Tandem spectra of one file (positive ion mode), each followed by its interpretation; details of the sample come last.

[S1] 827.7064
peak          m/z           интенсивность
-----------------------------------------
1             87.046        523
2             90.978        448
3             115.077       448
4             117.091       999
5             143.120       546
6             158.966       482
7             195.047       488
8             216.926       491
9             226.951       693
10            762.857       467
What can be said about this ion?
Tentative composition C51H96NaO6+. This ion alone may not settle the call. RT 7.7 min.

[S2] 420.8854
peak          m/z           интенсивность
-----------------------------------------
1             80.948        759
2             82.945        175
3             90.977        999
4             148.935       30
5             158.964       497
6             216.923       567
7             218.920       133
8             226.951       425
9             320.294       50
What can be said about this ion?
Likely inorganic or metal-containing ion. (p = 0.80). RT 7.8 min.

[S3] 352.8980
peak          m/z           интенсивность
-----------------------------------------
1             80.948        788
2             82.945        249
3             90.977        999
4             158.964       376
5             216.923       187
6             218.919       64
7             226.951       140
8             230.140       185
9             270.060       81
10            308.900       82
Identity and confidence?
Probably not a sample metabolite as such: salt cluster ion, C4H4O8ClNa6+. (p = 0.90). RT 7.8 min.

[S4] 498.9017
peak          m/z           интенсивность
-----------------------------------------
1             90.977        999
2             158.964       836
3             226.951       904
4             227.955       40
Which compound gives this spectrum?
Probably not a sample metabolite as such: salt cluster ion, C7H3O10F6Na6+. (p = 0.96). RT 7.7 min.

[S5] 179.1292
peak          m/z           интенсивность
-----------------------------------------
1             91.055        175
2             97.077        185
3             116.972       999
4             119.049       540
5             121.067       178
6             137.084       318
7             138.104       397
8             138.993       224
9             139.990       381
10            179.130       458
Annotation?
The ion is C9H15N4+. This scan alone may not settle the call. Some main peaks are unassigned, so the spectrum may be mixed. RT 7.7 min.

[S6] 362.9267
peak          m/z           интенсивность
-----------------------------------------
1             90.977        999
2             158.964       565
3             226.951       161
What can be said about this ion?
Probably not a sample metabolite as such: salt cluster ion, C5H5O10Na6+. (p = 0.94). RT 7.8 min.

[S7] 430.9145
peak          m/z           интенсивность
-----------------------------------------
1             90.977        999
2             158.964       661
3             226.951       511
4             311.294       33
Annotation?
Probably not a sample metabolite as such: salt cluster ion, C6H6O12Na7+. (p = 0.84). RT 7.7 min.

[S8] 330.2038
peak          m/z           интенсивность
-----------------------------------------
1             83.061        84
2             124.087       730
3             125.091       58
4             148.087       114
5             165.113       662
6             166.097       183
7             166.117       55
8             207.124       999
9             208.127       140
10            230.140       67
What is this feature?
Small ions: 166.097 C8H12N3O+, 124.087 C6H10N3+, 83.061 C4H7N2+. RT 7.8 min.

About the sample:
Source: Homo sapiens
Instrument: Q Exactive
Study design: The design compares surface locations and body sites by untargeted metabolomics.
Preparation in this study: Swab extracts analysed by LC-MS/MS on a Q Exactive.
Material: skin swab
Area: right
Dataset: MS Human habitat Group 3
Tags: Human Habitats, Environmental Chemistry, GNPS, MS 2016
